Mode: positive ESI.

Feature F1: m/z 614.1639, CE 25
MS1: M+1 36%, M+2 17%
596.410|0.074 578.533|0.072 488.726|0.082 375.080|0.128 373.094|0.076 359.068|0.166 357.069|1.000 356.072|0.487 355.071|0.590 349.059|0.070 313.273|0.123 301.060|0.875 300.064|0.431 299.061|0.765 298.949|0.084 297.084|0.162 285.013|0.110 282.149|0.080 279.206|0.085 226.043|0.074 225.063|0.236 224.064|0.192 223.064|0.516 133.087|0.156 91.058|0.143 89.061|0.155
Likely siloxane background ion. Retention time: 409 s.

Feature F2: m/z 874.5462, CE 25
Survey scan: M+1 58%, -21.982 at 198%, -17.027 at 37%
874.534|0.151 815.467|0.214 691.472|0.697[C39H65NO9+•] 601.516|0.049 597.490|1.000 577.516|0.042 575.503|0.098 311.259|0.468 203.180|0.059[C15H23+] 184.074|0.137[C5H15NO4P+] 146.982|0.169 133.101|0.046[C10H13+] 119.086|0.062[C9H11+] 95.086|0.072[C7H11+] 93.071|0.058[C7H9+] 91.055|0.052[C7H7+] 86.097|0.118 81.071|0.069[C6H9+]
Best ion formula, uncertain: C45H81NO13P+. Retention time: 411 s.

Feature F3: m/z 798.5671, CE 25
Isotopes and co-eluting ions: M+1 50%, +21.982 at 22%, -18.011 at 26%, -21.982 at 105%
798.557|0.068 780.557|0.074[C44H79NO8P+ (H2O lost)] 739.494|0.067[C41H72O9P+ (C3H9N lost)] 615.510|0.103 184.074|1.000[C5H15NO4P+] 86.097|0.056[C5H12N+]
Likely the lipid PC 36:4;O (C44H80NO9P, [M+H]+). This scan alone may not settle the call. Retention time: 411 s.

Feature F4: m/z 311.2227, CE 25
293.211|0.995 279.233|0.492 275.201|1.000 265.218|0.180[C17H29O2+ (CH2O2 lost)] 257.192|0.173[C18H25O+ (3 H2O lost)] 251.200|0.149 247.206|0.249 167.108|0.143[C10H15O2+] 164.921|0.775 149.133|0.158 141.128|0.334[C9H17O+] 137.135|0.218 135.118|0.380[C10H15+] 135.082|0.158[C9H11O+] 133.102|0.220[C10H13+] 131.086|0.174[C10H11+] 125.097|0.171[C8H13O+] 123.118|0.269[C9H15+] 121.102|0.349[C9H13+] 119.086|0.139[C9H11+] 111.081|0.190[C7H11O+] 109.102|0.346[C8H13+] 107.086|0.261[C8H11+] 97.102|0.254[C7H13+] 95.086|0.470[C7H11+] 93.071|0.203[C7H9+] 83.086|0.231[C6H11+] 81.071|0.499[C6H9+]
Composition C18H31O4+; not identified further. The spectrum may be mixed. Retention time: 413 s.

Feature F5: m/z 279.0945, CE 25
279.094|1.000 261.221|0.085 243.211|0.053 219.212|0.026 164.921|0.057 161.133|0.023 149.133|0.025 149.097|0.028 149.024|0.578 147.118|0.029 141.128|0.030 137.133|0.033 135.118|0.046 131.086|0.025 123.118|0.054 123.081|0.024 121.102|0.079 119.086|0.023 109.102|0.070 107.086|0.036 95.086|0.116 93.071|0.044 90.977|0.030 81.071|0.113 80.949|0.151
Best ion formula, uncertain: C18H16OP+. This scan alone may not settle the call. The spectrum may be mixed. Retention time: 413 s.

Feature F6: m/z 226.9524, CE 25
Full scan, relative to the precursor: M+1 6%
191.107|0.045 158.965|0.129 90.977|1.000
Reads as salt cluster ion (C3HO4F3Na3+). Retention time: 414 s.

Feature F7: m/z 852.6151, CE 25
184.074|1.000[C5H15NO4P+] 86.097|0.050[C5H12N+]
Likely the lipid PC 40:5;O (C48H86NO9P, [M+H]+). The spectrum may be mixed. Retention time: 416 s.

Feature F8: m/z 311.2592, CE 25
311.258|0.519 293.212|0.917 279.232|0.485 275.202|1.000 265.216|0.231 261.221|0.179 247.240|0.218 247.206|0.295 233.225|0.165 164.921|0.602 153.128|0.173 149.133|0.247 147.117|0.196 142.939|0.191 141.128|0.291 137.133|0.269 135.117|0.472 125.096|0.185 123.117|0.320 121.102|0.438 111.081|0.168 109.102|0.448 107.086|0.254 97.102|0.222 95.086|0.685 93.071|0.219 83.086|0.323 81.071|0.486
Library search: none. No confident formula. By mass alone: 137.133 C10H17+, 123.117 C9H15+, 121.102 C9H13+, 109.102 C8H13+, 107.086 C8H11+, 97.102 C7H13+, 95.086 C7H11+, 93.071 C7H9+, 83.086 C6H11+, 81.071 C6H9+. The spectrum may be mixed. Retention time: 416 s.

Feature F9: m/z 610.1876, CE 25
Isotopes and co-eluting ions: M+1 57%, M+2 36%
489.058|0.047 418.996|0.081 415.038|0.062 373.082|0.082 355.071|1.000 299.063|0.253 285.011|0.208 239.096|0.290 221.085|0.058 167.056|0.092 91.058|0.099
Likely siloxane background ion. Retention time: 417 s.

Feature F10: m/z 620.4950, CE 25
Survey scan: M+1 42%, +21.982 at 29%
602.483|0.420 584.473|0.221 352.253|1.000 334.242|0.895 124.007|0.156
Composition C34H70NO6S+; not identified further. Retention time: 417 s.

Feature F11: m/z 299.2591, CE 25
299.260|0.362[C18H35O3+ precursor] 281.244|0.295 270.923|0.346 263.237|0.581 257.175|0.785 248.941|0.325 245.228|0.899[C18H29+ (3 H2O lost)] 221.155|0.319 193.159|0.382 189.165|0.354 175.149|0.434 164.921|0.386 161.133|0.460[C12H17+] 147.117|0.293[C11H15+] 137.097|0.326[C9H13O+] 135.118|0.280[C10H15+] 133.102|0.413[C10H13+] 125.097|0.349[C8H13O+] 123.117|0.576[C9H15+] 121.102|0.409[C9H13+] 119.086|0.315[C9H11+] 111.117|0.591[C8H15+] 109.102|0.854[C8H13+] 107.086|0.333[C8H11+] 97.102|0.807[C7H13+] 95.087|1.000[C7H11+] 83.086|0.842[C6H11+] 81.071|0.909[C6H9+]
Likely formula C18H34O3 ([M+H]+, ion C18H35O3+). The spectrum may be mixed. Retention time: 417 s.
Possible structures for C18H34O3 [M+H]+ (probability): FA 18:1+1O, CCCCCCCCC1OC1CCCCCCCC(=O)O 0.11; 10-Oxooctadecanoic acid, CCCCCCCCC(=O)CCCCCCCCC(=O)O 0.05; 12-Oxooctadecanoic acid, CCCCCCC(=O)CCCCCCCCCCC(=O)O 0.04; something else 0.80

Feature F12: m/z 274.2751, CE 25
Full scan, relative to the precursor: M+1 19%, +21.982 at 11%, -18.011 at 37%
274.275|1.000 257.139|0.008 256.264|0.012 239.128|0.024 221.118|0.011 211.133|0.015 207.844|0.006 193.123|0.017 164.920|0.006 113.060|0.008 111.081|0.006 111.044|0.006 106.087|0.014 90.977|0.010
Best ion formula, uncertain: C16H36NO2+. Retention time: 418 s.

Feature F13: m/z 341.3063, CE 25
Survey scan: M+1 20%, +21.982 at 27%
341.307|0.656[C21H41O3+ precursor] 299.259|1.000 281.247|0.199 267.198|0.255 263.238|0.325[C18H31O+ (C3H10O2 lost)] 253.254|0.210[C17H33O+ (C4H8O2 lost)] 249.185|0.202 245.227|0.207[C18H29+ (C3H12O3 lost)] 204.958|0.168 163.150|0.126[C12H19+] 161.134|0.121[C12H17+] 155.144|0.175[C10H19O+] 151.114|0.132[C10H15O+] 149.133|0.144[C11H17+] 141.128|0.158[C9H17O+] 137.097|0.128[C9H13O+] 135.118|0.139[C10H15+] 133.102|0.145[C10H13+] 123.118|0.183[C9H15+] 121.102|0.170[C9H13+] 111.118|0.191[C8H15+] 109.102|0.300[C8H13+] 97.102|0.390[C7H13+] 95.086|0.495[C7H11+] 90.978|0.220 85.102|0.141[C6H13+] 83.087|0.318[C6H11+] 81.071|0.398[C6H9+]
Likely formula C21H40O3 ([M+H]+, ion C21H41O3+). Retention time: 418 s.

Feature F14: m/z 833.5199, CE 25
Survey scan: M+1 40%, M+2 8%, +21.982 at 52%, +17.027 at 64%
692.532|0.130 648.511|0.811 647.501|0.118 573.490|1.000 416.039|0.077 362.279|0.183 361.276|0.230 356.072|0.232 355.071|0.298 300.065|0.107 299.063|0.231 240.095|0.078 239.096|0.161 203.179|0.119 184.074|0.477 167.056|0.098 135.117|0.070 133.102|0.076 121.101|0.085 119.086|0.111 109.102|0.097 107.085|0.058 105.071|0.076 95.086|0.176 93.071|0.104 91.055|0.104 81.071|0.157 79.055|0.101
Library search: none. No confident formula. By mass alone: 135.117 C10H15+, 133.102 C10H13+, 121.101 C9H13+, 119.086 C9H11+, 109.102 C8H13+, 105.071 C8H9+, 95.086 C7H11+, 93.071 C7H9+, 91.055 C7H7+, 81.071 C6H9+, 79.055 C6H7+. Retention time: 420 s.

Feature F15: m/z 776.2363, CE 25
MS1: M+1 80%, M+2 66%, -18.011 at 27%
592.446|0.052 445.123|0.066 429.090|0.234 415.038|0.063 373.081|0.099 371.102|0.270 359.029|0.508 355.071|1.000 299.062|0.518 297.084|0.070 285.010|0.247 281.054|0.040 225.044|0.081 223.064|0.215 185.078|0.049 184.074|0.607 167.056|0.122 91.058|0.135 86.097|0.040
Likely siloxane background ion. Retention time: 421 s.

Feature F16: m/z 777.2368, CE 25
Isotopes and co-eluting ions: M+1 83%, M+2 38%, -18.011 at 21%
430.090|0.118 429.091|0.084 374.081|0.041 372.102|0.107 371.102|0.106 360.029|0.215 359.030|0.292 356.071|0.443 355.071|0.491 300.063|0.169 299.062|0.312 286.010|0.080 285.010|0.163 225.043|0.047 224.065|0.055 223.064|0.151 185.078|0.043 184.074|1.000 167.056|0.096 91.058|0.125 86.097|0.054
Likely siloxane background ion. Retention time: 421 s.

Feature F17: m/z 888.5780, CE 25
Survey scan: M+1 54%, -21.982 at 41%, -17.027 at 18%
705.510|0.042[C38H74O9P+] 659.454|0.042 389.306|1.000 387.291|0.328[C25H39O3+] 385.275|0.771 227.235|0.093 184.074|0.051[C5H15NO4P+] 147.118|0.044[C11H15+] 144.873|0.041 121.102|0.044[C9H13+] 119.086|0.082[C9H11+] 107.086|0.049[C8H11+] 95.086|0.060[C7H11+] 93.071|0.077[C7H9+] 91.055|0.067[C7H7+] 86.097|0.048[C5H12N+] 81.071|0.076[C6H9+] 79.055|0.047[C6H7+]
Composition C50H83NO10P+; not identified further. Retention time: 422 s.

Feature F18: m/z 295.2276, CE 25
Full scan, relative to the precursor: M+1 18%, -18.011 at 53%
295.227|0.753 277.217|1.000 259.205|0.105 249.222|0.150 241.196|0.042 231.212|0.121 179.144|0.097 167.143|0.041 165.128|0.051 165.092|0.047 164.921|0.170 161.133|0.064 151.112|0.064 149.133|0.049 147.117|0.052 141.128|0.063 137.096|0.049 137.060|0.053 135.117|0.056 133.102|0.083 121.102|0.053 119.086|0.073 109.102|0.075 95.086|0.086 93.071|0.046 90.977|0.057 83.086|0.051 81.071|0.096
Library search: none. No confident formula. Mass differences fit CH2O2 to 249.222, CH2O2 + H2O to 231.212. By mass alone: 161.133 C12H17+, 133.102 C10H13+, 121.102 C9H13+, 119.086 C9H11+, 109.102 C8H13+, 95.086 C7H11+, 83.086 C6H11+, 81.071 C6H9+. Retention time: 423 s.

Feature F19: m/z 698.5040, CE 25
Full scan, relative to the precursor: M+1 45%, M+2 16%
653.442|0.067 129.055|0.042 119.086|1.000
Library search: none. Tentative formulas, best first: C42H68NO7+ (81% of fragment height). By mass alone: 119.086 C9H11+. Retention time: 424 s.

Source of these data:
Mass spectrometer: Thermo Q Exactive Plus Orbitrap
Run type: pooled QC
Method: positive mode, reversed phase C18
Sample: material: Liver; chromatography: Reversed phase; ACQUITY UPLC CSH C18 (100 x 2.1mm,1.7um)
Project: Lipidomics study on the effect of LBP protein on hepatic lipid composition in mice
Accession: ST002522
